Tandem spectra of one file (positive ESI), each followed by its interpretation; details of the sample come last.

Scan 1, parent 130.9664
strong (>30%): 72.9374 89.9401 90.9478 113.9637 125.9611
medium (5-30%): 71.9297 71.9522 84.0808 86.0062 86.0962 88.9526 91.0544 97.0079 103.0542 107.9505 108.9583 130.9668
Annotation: Reads as inorganic or metal-containing ion. (p = 0.80). Elutes at 3.2 min.

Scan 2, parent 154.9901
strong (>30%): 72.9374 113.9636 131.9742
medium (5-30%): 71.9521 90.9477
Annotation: Reads as inorganic or metal-containing ion. (p = 0.80). Elutes at 3.3 min.

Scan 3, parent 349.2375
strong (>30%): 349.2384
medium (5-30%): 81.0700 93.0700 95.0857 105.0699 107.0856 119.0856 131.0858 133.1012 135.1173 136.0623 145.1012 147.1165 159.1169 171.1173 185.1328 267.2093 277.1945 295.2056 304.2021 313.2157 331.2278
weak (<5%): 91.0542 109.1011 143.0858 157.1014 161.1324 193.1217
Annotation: [M+H]+ of C21H32O4; a weak lead is Alfadolone, CC12CC(=O)C3C(CCC4CC(O)CCC43C)C1CCC2C(=O)CO or something close to it. (p = 0.65). Elutes at 3.3 min.
Peak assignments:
m/z 81.0700 C6H9+
m/z 91.0542 C7H7+
m/z 93.0700 C7H9+
m/z 95.0857 C7H11+
m/z 105.0699 C8H9+
m/z 107.0856 C8H11+
m/z 109.1011 C8H13+
m/z 119.0856 C9H11+
m/z 131.0858 C10H11+
m/z 133.1012 C10H13+
m/z 135.1173 C10H15+
m/z 143.0858 C11H11+
m/z 145.1012 C11H13+
m/z 147.1165 C11H15+
m/z 157.1014 C12H13+
m/z 159.1169 C12H15+
m/z 161.1324 C12H17+
m/z 171.1173 C13H15+
m/z 185.1328 C14H17+
m/z 193.1217 C12H17O2+
m/z 277.1945 C21H25+
m/z 295.2056 C21H27O+
m/z 304.2021 C19H28O3+•
m/z 313.2157 C21H29O2+
m/z 331.2278 C21H31O3+
m/z 349.2384 C21H33O4+ precursor
Possible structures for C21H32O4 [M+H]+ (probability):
Alfadolone, CC12CC(=O)C3C(CCC4CC(O)CCC43C)C1CCC2C(=O)CO: 0.45
CC(=O)C1(O)CCC2C3CCC4CC(O)CCC4(C)C3C(=O)CC21C: 0.20
CC(=O)C1CCC2C3CCC4CC(O)C(O)CC4(C)C3C(=O)CC12C: 0.07
not listed: 0.28

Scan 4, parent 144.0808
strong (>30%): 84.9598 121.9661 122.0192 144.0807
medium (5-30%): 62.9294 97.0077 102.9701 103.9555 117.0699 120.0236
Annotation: Ion formula C10H10N+; adduct and structure open. May be an in-source fragment. Much of the strong signal is not assigned to this ion. Elutes at 3.3 min.

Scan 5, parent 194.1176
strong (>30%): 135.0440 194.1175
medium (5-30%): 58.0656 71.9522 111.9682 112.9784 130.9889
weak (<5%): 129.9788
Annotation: Likely formula C11H16NO2 ([M]+, ion C11H16NO2+). (p = 0.81). Elutes at 3.3 min.
Peak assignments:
m/z 58.0656 C3H8N+
m/z 135.0440 C8H7O2+
m/z 194.1175 C11H16NO2+ precursor
Possible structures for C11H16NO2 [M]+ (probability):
(4-carboxyphenyl)methyl-trimethylazanium, C[N+](C)(C)Cc1ccc(C(=O)O)cc1: 0.48
(3-carboxyphenyl)methyl-trimethylazanium, C[N+](C)(C)Cc1cccc(C(=O)O)c1: 0.03
not listed: 0.49

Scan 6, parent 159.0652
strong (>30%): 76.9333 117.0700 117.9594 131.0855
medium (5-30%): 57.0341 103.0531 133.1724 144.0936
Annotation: Ion formula probably C7H11O4+. This scan alone may not settle the call. Elutes at 3.4 min.

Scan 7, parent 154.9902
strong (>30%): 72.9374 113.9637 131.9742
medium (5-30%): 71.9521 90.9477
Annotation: Reads as inorganic or metal-containing ion. (p = 0.80). Elutes at 3.5 min.

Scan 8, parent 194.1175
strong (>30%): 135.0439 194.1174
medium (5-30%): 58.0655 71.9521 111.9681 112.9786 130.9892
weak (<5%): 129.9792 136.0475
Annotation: Likely formula C11H16NO2 ([M]+, ion C11H16NO2+). (p = 0.81). Elutes at 3.5 min.
Peak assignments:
m/z 58.0655 C3H8N+
m/z 135.0439 C8H7O2+
m/z 194.1174 C11H16NO2+ precursor
Possible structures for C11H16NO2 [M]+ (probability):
(4-carboxyphenyl)methyl-trimethylazanium, C[N+](C)(C)Cc1ccc(C(=O)O)cc1: 0.48
(3-carboxyphenyl)methyl-trimethylazanium, C[N+](C)(C)Cc1cccc(C(=O)O)c1: 0.03
not listed: 0.49

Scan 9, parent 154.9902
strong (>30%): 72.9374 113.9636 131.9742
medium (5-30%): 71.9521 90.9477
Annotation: Reads as inorganic or metal-containing ion. (p = 0.80). Elutes at 3.7 min.

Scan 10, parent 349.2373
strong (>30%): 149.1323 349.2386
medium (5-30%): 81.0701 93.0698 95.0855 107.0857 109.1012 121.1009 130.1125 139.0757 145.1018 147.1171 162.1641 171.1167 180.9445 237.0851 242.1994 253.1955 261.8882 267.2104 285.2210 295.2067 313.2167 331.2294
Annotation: Ion formula C21H33O4+; adduct and structure open. This scan alone may not settle the call. (p = 0.97). Elutes at 3.7 min.
Peak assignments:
m/z 81.0701 C6H9+
m/z 93.0698 C7H9+
m/z 95.0855 C7H11+
m/z 107.0857 C8H11+
m/z 109.1012 C8H13+
m/z 121.1009 C9H13+
m/z 139.0757 C8H11O2+
m/z 145.1018 C11H13+
m/z 147.1171 C11H15+
m/z 149.1323 C11H17+
m/z 171.1167 C13H15+
m/z 253.1955 C19H25+
m/z 267.2104 C20H27+
m/z 285.2210 C20H29O+
m/z 295.2067 C21H27O+
m/z 313.2167 C21H29O2+
m/z 349.2386 C21H33O4+ precursor

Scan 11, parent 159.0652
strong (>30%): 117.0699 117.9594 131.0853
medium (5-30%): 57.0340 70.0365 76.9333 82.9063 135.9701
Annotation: Reads as inorganic or metal-containing ion. This scan alone may not settle the call. (p = 0.78). Elutes at 3.7 min.

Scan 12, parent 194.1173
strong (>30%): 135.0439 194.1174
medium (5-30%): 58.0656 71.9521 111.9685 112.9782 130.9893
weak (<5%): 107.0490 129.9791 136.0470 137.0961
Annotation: Likely formula C11H16NO2 ([M]+, ion C11H16NO2+). (p = 0.81). Elutes at 3.9 min.
Peak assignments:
m/z 58.0656 C3H8N+
m/z 107.0490 C7H7O+
m/z 135.0439 C8H7O2+
m/z 137.0961 C9H13O+
m/z 194.1174 C11H16NO2+ precursor
Possible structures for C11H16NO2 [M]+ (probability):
(4-carboxyphenyl)methyl-trimethylazanium, C[N+](C)(C)Cc1ccc(C(=O)O)cc1: 0.48
(3-carboxyphenyl)methyl-trimethylazanium, C[N+](C)(C)Cc1cccc(C(=O)O)c1: 0.03
not listed: 0.49

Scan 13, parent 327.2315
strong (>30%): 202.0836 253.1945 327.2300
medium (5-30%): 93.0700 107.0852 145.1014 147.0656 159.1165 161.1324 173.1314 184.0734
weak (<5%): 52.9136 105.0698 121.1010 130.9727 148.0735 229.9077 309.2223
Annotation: Ion formula C22H31O2+; adduct and structure open. Elutes at 4.0 min.

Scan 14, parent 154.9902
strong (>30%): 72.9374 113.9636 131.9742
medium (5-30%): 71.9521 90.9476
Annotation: Reads as inorganic or metal-containing ion. (p = 0.80). Elutes at 4.2 min.

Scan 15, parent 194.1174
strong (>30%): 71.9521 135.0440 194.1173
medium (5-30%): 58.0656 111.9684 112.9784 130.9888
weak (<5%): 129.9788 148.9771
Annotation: Likely formula C11H16NO2 ([M]+, ion C11H16NO2+). (p = 0.81). Elutes at 4.4 min.
Peak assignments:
m/z 58.0656 C3H8N+
m/z 135.0440 C8H7O2+
m/z 194.1173 C11H16NO2+ precursor
Possible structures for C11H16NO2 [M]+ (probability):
(4-carboxyphenyl)methyl-trimethylazanium, C[N+](C)(C)Cc1ccc(C(=O)O)cc1: 0.48
(3-carboxyphenyl)methyl-trimethylazanium, C[N+](C)(C)Cc1cccc(C(=O)O)c1: 0.03
not listed: 0.49

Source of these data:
Organism: Rattus
Acquired on: Q Exactive
Preparation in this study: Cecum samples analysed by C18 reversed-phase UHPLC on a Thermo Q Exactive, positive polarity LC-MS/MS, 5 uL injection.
Material: cecum
Method: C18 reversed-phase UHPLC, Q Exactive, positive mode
Data set: SEED - Rat Cecum
